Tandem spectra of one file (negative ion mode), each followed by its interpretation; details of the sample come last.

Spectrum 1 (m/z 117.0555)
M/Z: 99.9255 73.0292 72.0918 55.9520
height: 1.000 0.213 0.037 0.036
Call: Best ion formula, uncertain: C5H9O3-. Some main peaks are unassigned, so the spectrum may be mixed. The spectrum may be mixed. Retention time: 5.4 min. CE 35.

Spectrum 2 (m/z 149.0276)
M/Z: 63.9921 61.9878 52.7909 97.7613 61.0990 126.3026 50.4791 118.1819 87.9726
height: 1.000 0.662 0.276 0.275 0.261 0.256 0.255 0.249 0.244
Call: Best ion formula, uncertain: C5H9O3S-. A better scan would help confirm this. Some main peaks are unassigned, so the spectrum may be mixed. Retention time: 5.2 min. CE 35.

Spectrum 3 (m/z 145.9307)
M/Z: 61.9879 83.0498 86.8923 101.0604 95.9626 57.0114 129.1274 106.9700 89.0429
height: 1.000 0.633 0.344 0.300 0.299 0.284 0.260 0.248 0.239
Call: No confident match or formula. Retention time: 5.3 min. CE 35.

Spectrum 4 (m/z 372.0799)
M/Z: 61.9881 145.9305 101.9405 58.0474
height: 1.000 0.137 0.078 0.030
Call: Unknown. Retention time: 5.2 min. CE 35.

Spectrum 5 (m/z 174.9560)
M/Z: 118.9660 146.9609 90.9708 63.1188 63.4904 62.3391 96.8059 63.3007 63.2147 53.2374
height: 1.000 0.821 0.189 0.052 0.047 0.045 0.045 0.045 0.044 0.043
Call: Probably not a sample metabolite as such: calcium adduct ion, CaC3H3O6-. (p = 0.89). Retention time: 5.2 min. CE 35.

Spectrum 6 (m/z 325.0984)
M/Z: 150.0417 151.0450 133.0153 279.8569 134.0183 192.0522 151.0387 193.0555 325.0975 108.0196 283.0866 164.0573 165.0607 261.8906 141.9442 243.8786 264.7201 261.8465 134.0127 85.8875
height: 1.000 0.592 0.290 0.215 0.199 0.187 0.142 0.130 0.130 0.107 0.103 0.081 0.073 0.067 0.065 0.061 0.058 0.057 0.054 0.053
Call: Ion C12H14N5O6-, likely [M-H]- of C12H15N5O6; structure open. The selected precursor is its M+1 isotope peak. (p = 0.93). Retention time: 5.2 min. CE 35.

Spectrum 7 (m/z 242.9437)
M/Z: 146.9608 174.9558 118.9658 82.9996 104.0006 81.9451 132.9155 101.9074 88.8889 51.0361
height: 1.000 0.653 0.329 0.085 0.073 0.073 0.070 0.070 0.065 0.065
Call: Reads as inorganic or metal-containing ion. A better scan would help confirm this. (p = 0.78). Retention time: 5.3 min. CE 35.

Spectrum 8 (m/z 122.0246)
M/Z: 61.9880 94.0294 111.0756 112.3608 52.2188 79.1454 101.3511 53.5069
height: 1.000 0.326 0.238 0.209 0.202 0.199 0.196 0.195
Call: The ion is C6H4NO2-. A better scan would help confirm this. Some main peaks are unassigned, so the spectrum may be mixed. Retention time: 5.2 min. CE 35.

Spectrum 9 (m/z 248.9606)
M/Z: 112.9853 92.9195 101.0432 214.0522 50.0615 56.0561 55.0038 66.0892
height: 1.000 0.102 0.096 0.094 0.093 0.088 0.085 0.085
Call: Reads as inorganic or metal-containing ion. A better scan would help confirm this. (p = 0.78). Retention time: 5.2 min. CE 35.

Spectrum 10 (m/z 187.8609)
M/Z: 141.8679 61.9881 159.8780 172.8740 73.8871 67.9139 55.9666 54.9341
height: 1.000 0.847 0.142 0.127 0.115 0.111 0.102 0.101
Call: Reads as inorganic or metal-containing ion. A better scan would help confirm this. (p = 0.78). Retention time: 5.3 min. CE 35.

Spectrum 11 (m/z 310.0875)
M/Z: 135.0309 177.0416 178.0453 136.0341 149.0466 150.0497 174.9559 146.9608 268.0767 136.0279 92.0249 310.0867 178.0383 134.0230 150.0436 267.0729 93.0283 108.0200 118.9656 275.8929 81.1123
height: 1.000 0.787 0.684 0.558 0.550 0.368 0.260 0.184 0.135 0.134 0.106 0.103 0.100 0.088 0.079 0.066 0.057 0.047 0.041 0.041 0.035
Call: Ion C12H13N4O6-, likely [M-H]- of C12H14N4O6; structure open. The selected precursor is its M+1 isotope peak. (p = 0.93). Retention time: 5.2 min. CE 35.

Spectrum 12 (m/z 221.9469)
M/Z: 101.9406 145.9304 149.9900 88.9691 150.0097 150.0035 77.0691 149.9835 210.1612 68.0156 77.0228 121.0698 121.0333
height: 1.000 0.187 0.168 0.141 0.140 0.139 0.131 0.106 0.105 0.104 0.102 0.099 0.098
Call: Reads as inorganic or metal-containing ion. (p = 0.80). Retention time: 5.2 min. CE 35.

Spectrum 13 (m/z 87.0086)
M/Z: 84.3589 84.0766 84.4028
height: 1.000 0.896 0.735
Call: The ion is C3H3O3-. Possibly formed in the source. Some main peaks are unassigned, so the spectrum may be mixed. Retention time: 5.2 min. CE 35.

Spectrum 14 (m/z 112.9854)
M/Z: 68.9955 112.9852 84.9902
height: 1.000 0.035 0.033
annotation: [CF3- (loss of CO2)] [C2F3O2- (precursor)] -
Call: Tentatively Trifluoroacetic acid, O=C(O)C(F)(F)F (C2HF3O2, [M-H]-). (p = 0.51). Retention time: 5.2 min. CE 35.
Chance of each structure for C2HF3O2 [M-H]-: Trifluoroacetic acid, O=C(O)C(F)(F)F 51%; something else 49%

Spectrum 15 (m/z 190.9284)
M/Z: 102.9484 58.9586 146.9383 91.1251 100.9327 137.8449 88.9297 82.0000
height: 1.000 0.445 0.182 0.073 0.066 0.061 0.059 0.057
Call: Reads as inorganic or metal-containing ion. (p = 0.80). Retention time: 5.1 min. CE 35.

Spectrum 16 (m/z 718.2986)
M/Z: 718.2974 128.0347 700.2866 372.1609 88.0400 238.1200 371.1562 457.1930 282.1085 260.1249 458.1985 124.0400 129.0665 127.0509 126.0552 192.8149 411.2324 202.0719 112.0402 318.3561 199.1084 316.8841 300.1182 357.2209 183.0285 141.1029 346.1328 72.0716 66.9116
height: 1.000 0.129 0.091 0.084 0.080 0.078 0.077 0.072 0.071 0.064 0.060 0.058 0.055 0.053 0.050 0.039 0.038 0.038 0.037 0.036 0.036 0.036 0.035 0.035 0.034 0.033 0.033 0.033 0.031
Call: Ion C29H45N6O15-, likely [M-H]- of C29H46N6O15; structure open. The selected precursor is its M+1 isotope peak. (p = 0.87). Retention time: 5.2 min. CE 35.

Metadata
Organism: Vibrio cholerae
Acquired on: Thermo Fusion Orbitrap
Material: bacterial cells
Method: rp neg
Strain: N16961 background
This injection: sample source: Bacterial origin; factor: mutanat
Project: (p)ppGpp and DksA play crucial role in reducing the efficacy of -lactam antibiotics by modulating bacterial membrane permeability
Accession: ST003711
